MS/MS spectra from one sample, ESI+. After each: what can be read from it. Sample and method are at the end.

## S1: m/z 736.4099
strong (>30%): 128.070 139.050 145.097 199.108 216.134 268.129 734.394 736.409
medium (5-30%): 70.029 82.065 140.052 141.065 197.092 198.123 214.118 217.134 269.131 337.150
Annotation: By mass alone: 145.097 C6H13N2O2+, 141.065 C6H9N2O2+, 139.050 C6H7N2O2+, 82.065 C5H8N+, 70.029 C3H4NO+. RT = 564 s

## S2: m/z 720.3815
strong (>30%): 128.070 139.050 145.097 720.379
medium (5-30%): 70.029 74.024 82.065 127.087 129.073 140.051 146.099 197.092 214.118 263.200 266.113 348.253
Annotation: By mass alone: 145.097 C6H13N2O2+, 139.050 C6H7N2O2+, 82.065 C5H8N+, 74.024 C2H4NO2+, 70.029 C3H4NO+. RT = 565 s

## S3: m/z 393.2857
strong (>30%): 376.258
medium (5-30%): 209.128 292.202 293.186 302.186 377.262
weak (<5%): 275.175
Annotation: [M+NH4]+ of C21H33N3O3; best candidate, uncertain: CC(C)(C)C(=O)Nc1cc(NC(=O)C(C)(C)C)cc(NC(=O)C(C)(C)C)c1. RT = 566 s.
Ranked candidates for C21H33N3O3 [M+NH4]+: CC(C)(C)C(=O)Nc1cc(NC(=O)C(C)(C)C)cc(NC(=O)C(C)(C)C)c1: 67% | N-[3,5-bis(2-methylbutanoylamino)phenyl]-2-methylbutanamide, CCC(C)C(=O)Nc1cc(NC(=O)C(C)CC)cc(NC(=O)C(C)CC)c1: 5% | other: 28%
Annotated peaks: 209.128 C11H17N2O2+ | 275.175 C16H23N2O2+ | 292.202 C16H26N3O2+ | 293.186 C16H25N2O3+ | 376.258 C21H34N3O3+ loss of NH3

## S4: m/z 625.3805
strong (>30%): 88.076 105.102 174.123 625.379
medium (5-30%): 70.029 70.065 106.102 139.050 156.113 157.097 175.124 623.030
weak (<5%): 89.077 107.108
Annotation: By mass alone: 174.123 C7H16N3O2+, 157.097 C7H13N2O2+, 156.113 C7H14N3O+, 139.050 C6H7N2O2+, 105.102 C4H13N2O+, 88.076 C4H10NO+, 70.065 C4H8N+, 70.029 C3H4NO+. RT = 568 s

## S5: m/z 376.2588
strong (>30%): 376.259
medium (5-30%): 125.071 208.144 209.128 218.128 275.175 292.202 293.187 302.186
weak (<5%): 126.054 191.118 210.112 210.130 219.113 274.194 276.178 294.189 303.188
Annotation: Likely CC(C)(C)C(=O)Nc1cc(NC(=O)C(C)(C)C)cc(NC(=O)C(C)(C)C)c1 (C21H33N3O3, [M+H]+). Likely class: Benzene and substituted derivatives. RT = 572 s.
Ranked candidates for C21H33N3O3 [M+H]+: CC(C)(C)C(=O)Nc1cc(NC(=O)C(C)(C)C)cc(NC(=O)C(C)(C)C)c1: 71% | other: 29%
Annotated peaks: 125.071 C6H9N2O+ | 126.054 C6H8NO2+ | 191.118 C11H15N2O+ | 208.144 C11H18N3O+ | 209.128 C11H17N2O2+ | 210.112 C11H16NO3+ | 218.128 C12H16N3O+ | 219.113 C12H15N2O2+ | 275.175 C16H23N2O2+ (*c1cc(NC(=O)C(C)(C)C)cc(NC(=O)C(C)(C)C)c1) | 292.202 C16H26N3O2+ (*Nc1cc(NC(=O)C(C)(C)C)cc(NC(=O)C(C)(C)C)c1) | 293.187 C16H25N2O3+ loss of C5H9N | 302.186 C17H24N3O2+ loss of C4H10O | 376.259 C21H34N3O3+ (precursor)

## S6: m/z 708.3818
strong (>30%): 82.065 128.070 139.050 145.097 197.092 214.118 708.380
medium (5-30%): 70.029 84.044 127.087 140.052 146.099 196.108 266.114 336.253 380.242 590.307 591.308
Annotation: By mass alone: 145.097 C6H13N2O2+, 139.050 C6H7N2O2+, 127.087 C6H11N2O+, 84.044 C4H6NO+, 82.065 C5H8N+, 70.029 C3H4NO+. RT = 576 s

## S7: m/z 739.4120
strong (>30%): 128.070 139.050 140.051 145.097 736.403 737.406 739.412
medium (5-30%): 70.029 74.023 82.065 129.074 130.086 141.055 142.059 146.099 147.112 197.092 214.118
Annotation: By mass alone: 145.097 C6H13N2O2+, 139.050 C6H7N2O2+, 82.065 C5H8N+, 74.023 C2H4NO2+, 70.029 C3H4NO+. RT = 577 s

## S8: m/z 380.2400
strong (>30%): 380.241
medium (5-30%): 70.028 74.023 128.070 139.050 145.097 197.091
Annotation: Best ion formula, uncertain: C19H35NNaO5+. This ion alone may not settle the call. RT = 579 s

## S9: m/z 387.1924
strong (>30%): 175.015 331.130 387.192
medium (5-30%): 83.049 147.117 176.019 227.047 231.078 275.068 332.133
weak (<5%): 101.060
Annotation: Precursor loses C4H8 to 331.130. By mass alone: 147.117 C11H15+, 83.049 C5H7O+. Tentative formulas, best first: C13H33N4O5P2+ (89% of fragment height). RT = 593 s

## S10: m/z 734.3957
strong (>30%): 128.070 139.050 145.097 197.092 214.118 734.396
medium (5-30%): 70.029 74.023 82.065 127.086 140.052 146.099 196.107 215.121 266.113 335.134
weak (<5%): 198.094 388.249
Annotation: By mass alone: 145.097 C6H13N2O2+, 139.050 C6H7N2O2+, 82.065 C5H8N+, 74.023 C2H4NO2+, 70.029 C3H4NO+. RT = 604 s

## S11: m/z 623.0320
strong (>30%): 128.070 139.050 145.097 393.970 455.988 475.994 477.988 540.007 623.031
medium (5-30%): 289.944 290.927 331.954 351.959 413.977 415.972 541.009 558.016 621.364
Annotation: By mass alone: 145.097 C6H13N2O2+, 139.050 C6H7N2O2+. RT = 610 s

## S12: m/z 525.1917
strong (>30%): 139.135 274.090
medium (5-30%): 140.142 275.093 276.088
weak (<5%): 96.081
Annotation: Tentative formulas, best first: C24H33N2O9S+ (86% of fragment height). RT = 612 s

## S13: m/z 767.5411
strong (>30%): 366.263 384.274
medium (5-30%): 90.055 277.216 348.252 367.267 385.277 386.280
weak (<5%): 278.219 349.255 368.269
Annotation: Best ion formula, uncertain: C42H75N2O10+. RT = 619 s.
Annotated peaks: 90.055 C3H8NO2+ | 277.216 C18H29O2+ | 366.263 C21H36NO4+ | 384.274 C21H38NO5+

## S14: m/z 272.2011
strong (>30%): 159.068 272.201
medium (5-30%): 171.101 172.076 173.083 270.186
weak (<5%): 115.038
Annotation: [M+H]+ of C18H25NO; best candidate, uncertain: 2-Nonylquinolin-4(1h)-One, CCCCCCCCCc1cc(=O)c2ccccc2[nH]1. Likely class: Quinolines and derivatives. RT = 636 s.
Ranked candidates for C18H25NO [M+H]+: 2-Nonylquinolin-4(1h)-One, CCCCCCCCCc1cc(=O)c2ccccc2[nH]1: 62% | 3-methyl-2-octyl-1H-quinolin-4-one, CCCCCCCCc1[nH]c2ccccc2c(=O)c1C: 4% | other: 34%
Annotated peaks: 159.068 C10H9NO+• | 172.076 C11H10NO+ | 272.201 C18H26NO+ (precursor)

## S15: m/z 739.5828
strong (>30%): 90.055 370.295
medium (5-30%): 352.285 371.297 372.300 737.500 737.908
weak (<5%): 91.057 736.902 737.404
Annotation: Best ion formula, uncertain: C42H79N2O8+. This ion alone may not settle the call. RT = 637 s.
Annotated peaks: 90.055 C3H8NO2+ | 352.285 C21H38NO3+ | 370.295 C21H40NO4+

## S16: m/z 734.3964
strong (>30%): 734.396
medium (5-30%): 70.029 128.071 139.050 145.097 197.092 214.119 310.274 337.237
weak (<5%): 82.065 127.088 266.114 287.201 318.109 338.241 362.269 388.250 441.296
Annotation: By mass alone: 145.097 C6H13N2O2+, 139.050 C6H7N2O2+, 127.088 C6H11N2O+, 82.065 C5H8N+, 70.029 C3H4NO+. RT = 656 s

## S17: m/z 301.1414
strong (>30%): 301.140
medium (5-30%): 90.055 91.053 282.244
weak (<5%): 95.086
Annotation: Ion formula C16H22NaO4+; adduct and structure open. This ion alone may not settle the call. RT = 738 s

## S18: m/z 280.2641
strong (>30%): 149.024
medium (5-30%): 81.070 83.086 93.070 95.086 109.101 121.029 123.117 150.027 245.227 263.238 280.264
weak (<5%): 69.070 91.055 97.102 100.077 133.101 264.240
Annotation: Ion formula C18H34NO+; adduct and structure open. Much of the strong signal is not assigned to this ion. RT = 821 s

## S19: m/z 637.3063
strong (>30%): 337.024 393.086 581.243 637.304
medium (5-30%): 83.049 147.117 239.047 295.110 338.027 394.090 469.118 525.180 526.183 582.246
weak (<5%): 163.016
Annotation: Best ion formula, uncertain: C33H51O8P2+. RT = 935 s.
Ranked candidates for C33H50O8P2 [M+H]+: CC(C)(C)c1ccc(OP2(=O)OCC3(CO2)COP(=O)(Oc2ccc(C(C)(C)C)cc2C(C)(C)C)OC3)c(C(C)(C)C)c1: 47% | other: 53%
Annotated peaks: 83.049 C5H7O+ | 147.117 C11H15+ | 163.016 C5H8O4P+ | 239.047 C11H12O4P+ | 295.110 C15H20O4P+ | 337.024 C11H15O8P2+ | 393.086 C15H23O8P2+ | 469.118 C21H27O8P2+ | 525.180 C25H35O8P2+ | 581.243 C29H43O8P2+ loss of C4H8 | 637.304 C33H51O8P2+ (precursor)

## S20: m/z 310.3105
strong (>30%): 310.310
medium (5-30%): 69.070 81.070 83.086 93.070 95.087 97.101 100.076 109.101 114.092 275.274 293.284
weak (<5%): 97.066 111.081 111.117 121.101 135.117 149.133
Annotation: Probably FA 20:1 amide, C20H39NO, as [M+H]+. RT = 975 s.
Annotated peaks: 69.070 C5H9+ | 81.070 C6H9+ | 83.086 C6H11+ | 93.070 C7H9+ | 95.087 C7H11+ | 97.066 C6H9O+ | 97.101 C7H13+ | 100.076 C5H10NO+ | 109.101 C8H13+ | 111.081 C7H11O+ | 111.117 C8H15+ | 114.092 C6H12NO+ | 121.101 C9H13+ | 135.117 C10H15+ | 149.133 C11H17+ | 275.274 C20H35+ loss of H2O + NH3 | 293.284 C20H37O+ loss of NH3 | 310.310 C20H40NO+ (precursor)

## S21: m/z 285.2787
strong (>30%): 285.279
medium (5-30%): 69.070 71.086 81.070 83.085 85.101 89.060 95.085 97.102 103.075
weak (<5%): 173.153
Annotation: Tentatively stearic acid, CCCCCCCCCCCCCCCCCC(=O)O or a related isomer (C18H36O2, [M+H]+). Likely class: Fatty Acyls. RT = 1028 s.
Ranked candidates for C18H36O2 [M+H]+: stearic acid, CCCCCCCCCCCCCCCCCC(=O)O: 55% | 7,15-dimethylhexadecanoic acid, CC(C)CCCCCCCC(C)CCCCCC(=O)O: 3% | 10,15-dimethylhexadecanoic acid, CC(C)CCCCC(C)CCCCCCCCC(=O)O: 3% | other: 39%
Annotated peaks: 69.070 C5H9+ | 71.086 C5H11+ | 81.070 C6H9+ | 83.085 C6H11+ | 85.101 C6H13+ | 95.085 C7H11+ | 97.102 C7H13+ | 103.075 C5H11O2+ | 173.153 C10H21O2+ | 285.279 C18H37O2+ (precursor)

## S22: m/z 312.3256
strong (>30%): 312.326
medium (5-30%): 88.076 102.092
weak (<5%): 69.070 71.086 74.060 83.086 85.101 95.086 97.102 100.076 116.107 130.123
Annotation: Tentatively Icosanamide, CCCCCCCCCCCCCCCCCCCC(N)=O or a related isomer (C20H41NO, [M+H]+). Likely class: Fatty Acyls. RT = 1055 s.
Ranked candidates for C20H41NO [M+H]+: Icosanamide, CCCCCCCCCCCCCCCCCCCC(N)=O: 35% | other: 65%
Annotated peaks: 69.070 C5H9+ | 71.086 C5H11+ | 74.060 C3H8NO+ | 83.086 C6H11+ | 85.101 C6H13+ | 88.076 C4H10NO+ | 95.086 C7H11+ | 97.102 C7H13+ | 100.076 C5H10NO+ | 102.092 C5H12NO+ | 116.107 C6H14NO+ | 130.123 C7H16NO+ | 312.326 C20H42NO+ (precursor)

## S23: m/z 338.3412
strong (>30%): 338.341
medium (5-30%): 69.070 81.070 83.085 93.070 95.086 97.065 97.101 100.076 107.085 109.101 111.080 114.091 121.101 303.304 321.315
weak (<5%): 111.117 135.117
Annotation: Ion C22H44NO+, likely [M+H]+ of C22H43NO; structure open. Likely class: Fatty Acyls. RT = 1060 s.
Annotated peaks: 69.070 C5H9+ | 81.070 C6H9+ | 83.085 C6H11+ | 93.070 C7H9+ | 95.086 C7H11+ | 97.065 C6H9O+ | 97.101 C7H13+ | 100.076 C5H10NO+ | 107.085 C8H11+ | 109.101 C8H13+ | 111.080 C7H11O+ | 111.117 C8H15+ | 114.091 C6H12NO+ | 121.101 C9H13+ | 135.117 C10H15+ | 303.304 C22H39+ loss of H2O + NH3 | 321.315 C22H41O+ loss of NH3 | 338.341 C22H44NO+ (precursor)

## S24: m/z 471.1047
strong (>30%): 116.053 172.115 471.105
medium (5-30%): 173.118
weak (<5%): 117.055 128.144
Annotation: Probably not a sample metabolite as such: aluminium adduct ion, AlC17H25O12Na+. RT = 1104 s

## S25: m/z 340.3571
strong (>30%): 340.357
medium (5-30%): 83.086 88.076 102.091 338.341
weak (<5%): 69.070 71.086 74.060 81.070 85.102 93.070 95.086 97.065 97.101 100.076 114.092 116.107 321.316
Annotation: Ion formula C22H46NO+; adduct and structure open. Likely class: Fatty Acyls. RT = 1140 s.
Annotated peaks: 69.070 C5H9+ | 71.086 C5H11+ | 74.060 C3H8NO+ | 81.070 C6H9+ | 83.086 C6H11+ | 85.102 C6H13+ | 88.076 C4H10NO+ | 93.070 C7H9+ | 95.086 C7H11+ | 97.065 C6H9O+ | 97.101 C7H13+ | 100.076 C5H10NO+ | 102.091 C5H12NO+ | 114.092 C6H12NO+ | 116.107 C6H14NO+ | 340.357 C22H46NO+ (precursor)

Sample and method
Organism: Burkholderia cenocepacia
Instrument: impact II
Extract: C18 SPE
Method: positive mode, impact II
Medium: M9 minimal medium
Strain: J2315
Data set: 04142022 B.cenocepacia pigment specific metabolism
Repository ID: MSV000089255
